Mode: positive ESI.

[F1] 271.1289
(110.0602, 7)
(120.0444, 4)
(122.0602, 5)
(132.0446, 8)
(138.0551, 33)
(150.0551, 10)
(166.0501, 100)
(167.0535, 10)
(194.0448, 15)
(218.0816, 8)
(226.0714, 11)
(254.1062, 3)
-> Ion formula probably C12H19N2O5+. Elutes at 1.9 min.
Peaks: m/z 226.0714 C10H12NO5+ (C2H7N lost); m/z 218.0816 C12H12NO3+ (2 H2O + NH3 lost); m/z 194.0448 C9H8NO4+ (C3H11NO lost); m/z 166.0501 C8H8NO3+; m/z 150.0551 C8H8NO2+; m/z 138.0551 C7H8NO2+; m/z 132.0446 C8H6NO+; m/z 122.0602 C7H8NO+; m/z 120.0444 C7H6NO+; m/z 110.0602 C6H8NO+
Candidates for C12H15NO5 [M+NH4]+, with the chance of each: 0.11 CCOC1Oc2cc(OC)ccc2N(OC)C1=O (in silico); 0.89 not listed

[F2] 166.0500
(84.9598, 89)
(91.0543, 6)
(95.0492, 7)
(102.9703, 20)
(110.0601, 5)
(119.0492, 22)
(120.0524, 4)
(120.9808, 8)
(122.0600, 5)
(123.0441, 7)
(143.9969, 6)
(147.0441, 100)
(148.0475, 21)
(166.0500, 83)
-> Reads as calcium adduct ion (CaC3H11N4Na+). Elutes at 1.9 min.

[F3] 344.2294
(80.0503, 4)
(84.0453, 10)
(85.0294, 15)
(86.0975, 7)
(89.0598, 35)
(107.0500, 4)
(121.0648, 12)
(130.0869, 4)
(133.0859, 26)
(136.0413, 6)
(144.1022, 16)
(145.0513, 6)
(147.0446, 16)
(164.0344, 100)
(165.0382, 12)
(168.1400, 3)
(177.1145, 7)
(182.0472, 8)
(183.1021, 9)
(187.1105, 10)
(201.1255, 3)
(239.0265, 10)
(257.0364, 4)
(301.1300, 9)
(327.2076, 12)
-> Ion formula C14H34NO8+; adduct and structure open. Elutes at 1.9 min.

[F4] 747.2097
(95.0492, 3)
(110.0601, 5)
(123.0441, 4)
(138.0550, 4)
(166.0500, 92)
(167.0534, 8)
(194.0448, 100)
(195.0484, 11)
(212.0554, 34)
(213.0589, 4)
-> Ion formula probably C30H39N2O20+. Elutes at 2.0 min.
Peaks: m/z 212.0554 C9H10NO5+; m/z 194.0448 C9H8NO4+; m/z 166.0500 C8H8NO3+; m/z 138.0550 C7H8NO2+; m/z 110.0601 C6H8NO+
Candidates for C15H19NO10 [2M+H]+, with the chance of each: 0.30 DIMBOA + O-Hex, COc1ccc2c(c1)OC(OC1OC(CO)C(O)C(O)C1O)C(=O)N2O; 0.70 not listed

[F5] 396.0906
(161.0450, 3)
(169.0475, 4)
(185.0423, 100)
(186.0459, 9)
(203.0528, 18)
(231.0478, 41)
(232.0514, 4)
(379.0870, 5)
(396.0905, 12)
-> Likely DIMBOA + O-Hex, COc1ccc2c(c1)OC(OC1OC(CO)C(O)C(O)C1O)C(=O)N2O or a close isomer (C15H19NO10, [M+Na]+). Elutes at 2.1 min.
Peaks: m/z 396.0905 C15H19NNaO10+ precursor; m/z 231.0478 C7H12NaO7+; m/z 203.0528 C6H12NaO6+; m/z 185.0423 C6H10NaO5+; m/z 169.0475 C6H10NaO4+
Candidates for C15H19NO10 [M+Na]+, with the chance of each: 0.85 DIMBOA + O-Hex, COc1ccc2c(c1)OC(OC1OC(CO)C(O)C(O)C1O)C(=O)N2O; 0.15 not listed

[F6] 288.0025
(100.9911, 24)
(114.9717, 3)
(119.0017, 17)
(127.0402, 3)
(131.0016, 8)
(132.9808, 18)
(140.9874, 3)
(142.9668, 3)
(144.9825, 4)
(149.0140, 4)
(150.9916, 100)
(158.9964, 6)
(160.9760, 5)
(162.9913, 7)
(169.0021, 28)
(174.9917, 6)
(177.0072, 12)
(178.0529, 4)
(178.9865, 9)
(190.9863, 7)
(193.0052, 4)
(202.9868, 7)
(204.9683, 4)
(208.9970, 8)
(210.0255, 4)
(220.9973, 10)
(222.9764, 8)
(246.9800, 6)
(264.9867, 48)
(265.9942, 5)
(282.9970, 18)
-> Reads as calcium adduct ion (CaC9H9N2O5Na+). Elutes at 1.9 min.

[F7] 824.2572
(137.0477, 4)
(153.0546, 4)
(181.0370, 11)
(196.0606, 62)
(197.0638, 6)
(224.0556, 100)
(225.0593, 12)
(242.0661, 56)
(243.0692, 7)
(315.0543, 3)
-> Ion formula probably C32H46N3O22+. This ion alone may not settle the call. Elutes at 2.0 min.
Peaks: m/z 242.0661 C10H12NO6+; m/z 224.0556 C10H10NO5+; m/z 196.0606 C9H10NO4+; m/z 181.0370 C8H7NO4+•; m/z 153.0546 C8H9O3+

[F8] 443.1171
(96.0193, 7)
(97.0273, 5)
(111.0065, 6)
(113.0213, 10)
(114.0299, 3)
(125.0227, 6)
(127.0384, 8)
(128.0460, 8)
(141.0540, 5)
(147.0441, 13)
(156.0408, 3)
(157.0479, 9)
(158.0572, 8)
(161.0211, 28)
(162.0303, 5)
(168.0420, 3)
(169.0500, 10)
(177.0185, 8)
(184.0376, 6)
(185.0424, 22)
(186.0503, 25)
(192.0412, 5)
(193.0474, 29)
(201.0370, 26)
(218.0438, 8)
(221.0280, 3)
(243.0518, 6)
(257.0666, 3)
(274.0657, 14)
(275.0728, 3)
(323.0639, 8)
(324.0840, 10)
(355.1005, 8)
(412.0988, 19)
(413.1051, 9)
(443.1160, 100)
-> C17H24NaO12+; most likely C17H24O12 as [M+Na]+. No structure assigned. Elutes at 1.9 min.
Peaks: m/z 443.1160 C17H24NaO12+ precursor; m/z 412.0988 C16H21NaO11+•; m/z 355.1005 C14H20NaO9+ (C3H4O3 lost); m/z 324.0840 C15H16O8+•; m/z 275.0728 C9H16NaO8+; m/z 257.0666 C11H13O7+; m/z 221.0280 C5H10NaO8+; m/z 201.0370 C6H10NaO6+; m/z 193.0474 C8H10NaO4+; m/z 192.0412 C10H8O4+•; m/z 185.0424 C6H10NaO5+; m/z 184.0376 C8H8O5+•; m/z 177.0185 C9H5O4+; m/z 169.0500 C8H9O4+; m/z 162.0303 C9H6O3+•; m/z 161.0211 C7H6NaO3+; m/z 157.0479 C5H10NaO4+; m/z 147.0441 C9H7O2+; m/z 141.0540 C7H9O3+; m/z 127.0384 C6H7O3+; m/z 125.0227 C6H5O3+; m/z 113.0213 C3H6NaO3+

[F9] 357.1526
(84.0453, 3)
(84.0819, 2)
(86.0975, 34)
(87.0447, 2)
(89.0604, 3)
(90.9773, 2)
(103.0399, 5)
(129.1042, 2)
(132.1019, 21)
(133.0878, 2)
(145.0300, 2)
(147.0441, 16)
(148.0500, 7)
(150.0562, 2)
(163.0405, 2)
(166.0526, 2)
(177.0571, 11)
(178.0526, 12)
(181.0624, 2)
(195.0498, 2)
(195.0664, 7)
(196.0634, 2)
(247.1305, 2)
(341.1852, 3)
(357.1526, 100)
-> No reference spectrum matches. No formula scored well. Small ions: 132.1019 C6H14NO2+, 103.0399 C4H7O3+, 89.0604 C4H9O2+, 87.0447 C4H7O2+. Elutes at 1.9 min.

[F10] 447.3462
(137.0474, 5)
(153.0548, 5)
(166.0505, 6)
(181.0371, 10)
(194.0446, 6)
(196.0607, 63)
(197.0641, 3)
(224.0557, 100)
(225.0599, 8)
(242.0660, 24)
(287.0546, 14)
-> Ion formula probably C28H47O4+. A better scan would help confirm this. Much of the strong signal is not assigned to this ion. Elutes at 2.0 min.

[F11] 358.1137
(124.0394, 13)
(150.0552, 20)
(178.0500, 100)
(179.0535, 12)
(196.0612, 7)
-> Likely HMBOA + O-Hex, COc1ccc2c(c1)OC(OC1OC(CO)C(O)C(O)C1O)C(=O)N2 or a close isomer (C15H19NO9, [M+H]+). Elutes at 2.0 min.
Peaks: m/z 196.0612 C9H10NO4+; m/z 178.0500 C9H8NO3+; m/z 150.0552 C8H8NO2+; m/z 124.0394 C6H6NO2+
Candidates for C15H19NO9 [M+H]+, with the chance of each: 0.74 HMBOA + O-Hex, COc1ccc2c(c1)OC(OC1OC(CO)C(O)C(O)C1O)C(=O)N2; 0.03 COc1ccc2c(c1)OC(C1OC(CO)C(O)C(O)C1O)C(=O)N2O; 0.23 not listed

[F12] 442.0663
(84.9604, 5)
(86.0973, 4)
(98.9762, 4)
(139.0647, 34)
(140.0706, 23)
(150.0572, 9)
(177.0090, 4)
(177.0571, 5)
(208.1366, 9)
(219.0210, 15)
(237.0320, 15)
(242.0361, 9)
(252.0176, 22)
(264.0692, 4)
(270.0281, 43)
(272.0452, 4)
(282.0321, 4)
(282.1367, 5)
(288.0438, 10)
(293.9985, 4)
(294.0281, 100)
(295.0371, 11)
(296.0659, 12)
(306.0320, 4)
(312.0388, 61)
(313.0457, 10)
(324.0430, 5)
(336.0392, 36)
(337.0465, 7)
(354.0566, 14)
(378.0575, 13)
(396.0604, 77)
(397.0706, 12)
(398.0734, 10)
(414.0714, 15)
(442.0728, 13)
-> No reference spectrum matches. No formula scored well. Precursor loses CO to 414.0714, CH2O2 to 396.0604. Elutes at 2.0 min.

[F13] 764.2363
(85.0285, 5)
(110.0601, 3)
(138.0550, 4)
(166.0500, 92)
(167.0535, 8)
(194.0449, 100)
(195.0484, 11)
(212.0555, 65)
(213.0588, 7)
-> Ion formula probably C30H42N3O20+. This ion alone may not settle the call. Elutes at 2.0 min.
Peaks: m/z 212.0555 C9H10NO5+; m/z 194.0449 C9H8NO4+; m/z 166.0500 C8H8NO3+; m/z 138.0550 C7H8NO2+; m/z 85.0285 C4H5O2+

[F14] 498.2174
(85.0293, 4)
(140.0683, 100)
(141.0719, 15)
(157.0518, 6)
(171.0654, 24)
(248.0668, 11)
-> Ion formula probably C20H36NO13+. A better scan would help confirm this. Much of the strong signal is not assigned to this ion. Elutes at 1.9 min.

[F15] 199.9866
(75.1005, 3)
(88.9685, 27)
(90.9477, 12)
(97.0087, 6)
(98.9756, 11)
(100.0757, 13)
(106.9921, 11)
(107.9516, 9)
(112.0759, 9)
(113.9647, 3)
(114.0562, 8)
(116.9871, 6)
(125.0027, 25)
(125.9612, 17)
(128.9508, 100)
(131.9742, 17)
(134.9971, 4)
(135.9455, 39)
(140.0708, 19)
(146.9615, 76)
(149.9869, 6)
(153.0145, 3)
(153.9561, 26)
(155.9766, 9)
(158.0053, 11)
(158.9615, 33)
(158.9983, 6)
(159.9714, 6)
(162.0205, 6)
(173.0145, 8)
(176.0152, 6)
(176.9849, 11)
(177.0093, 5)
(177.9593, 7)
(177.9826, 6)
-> Likely inorganic or metal-containing ion. Elutes at 1.9 min.

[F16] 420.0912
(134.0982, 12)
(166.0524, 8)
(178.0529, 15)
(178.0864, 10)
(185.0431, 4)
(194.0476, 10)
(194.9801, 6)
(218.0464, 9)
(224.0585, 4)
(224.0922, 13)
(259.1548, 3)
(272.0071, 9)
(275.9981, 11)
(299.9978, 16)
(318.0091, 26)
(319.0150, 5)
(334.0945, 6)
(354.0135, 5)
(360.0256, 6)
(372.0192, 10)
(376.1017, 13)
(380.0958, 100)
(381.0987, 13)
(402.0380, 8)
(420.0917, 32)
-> C17H19NNaO10+; most likely C17H19NO10 as [M+Na]+. No structure assigned. A better scan would help confirm this. Elutes at 1.9 min.
Peaks: m/z 420.0917 C17H19NNaO10+ precursor; m/z 376.1017 C16H19NNaO8+ (CO2 lost); m/z 275.9981 C8H6NO10+; m/z 224.0922 C11H14NO4+; m/z 185.0431 C6H10NaO5+; m/z 178.0864 C10H12NO2+
Candidates for C17H19NO10 [M+Na]+, with the chance of each: 0.11 O=C(O)CC(=O)OCC1OC(OC2C(O)=Nc3ccccc32)C(O)C(O)C1O (in silico); 0.03 O=C(O)CC(=O)OCC1OC(Oc2cc3cc[nH]c3cc2O)C(O)C(O)C1O; 0.86 not listed

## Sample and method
Source: Zea mays
Mass spectrometer: Q-Exactive
Preparation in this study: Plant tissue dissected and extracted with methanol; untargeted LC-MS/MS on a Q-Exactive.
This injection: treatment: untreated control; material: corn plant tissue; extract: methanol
Title: Corn-Bacillus Interaction V
